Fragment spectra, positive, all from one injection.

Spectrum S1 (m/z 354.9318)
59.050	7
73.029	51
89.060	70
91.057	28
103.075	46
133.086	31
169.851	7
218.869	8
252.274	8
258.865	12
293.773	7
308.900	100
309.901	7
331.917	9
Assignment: By mass alone: 103.075 C5H11O2+, 89.060 C4H9O2+, 73.029 C3H5O2+, 59.050 C3H7O+. Often a marker: 89.060 (polyethylene glycol unit); isomers are possible. Observed at 8.0 min.

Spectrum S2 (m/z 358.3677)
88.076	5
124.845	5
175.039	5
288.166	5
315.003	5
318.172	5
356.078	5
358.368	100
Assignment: Tentative composition C22H48NO2+. Observed at 8.3 min.

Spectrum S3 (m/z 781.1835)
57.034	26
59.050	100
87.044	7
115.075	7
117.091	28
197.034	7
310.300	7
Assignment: By mass alone: 115.075 C6H11O2+, 87.044 C4H7O2+, 59.050 C3H7O+, 57.034 C3H5O+. Observed at 9.4 min.

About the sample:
MS platform: Q Exactive
Study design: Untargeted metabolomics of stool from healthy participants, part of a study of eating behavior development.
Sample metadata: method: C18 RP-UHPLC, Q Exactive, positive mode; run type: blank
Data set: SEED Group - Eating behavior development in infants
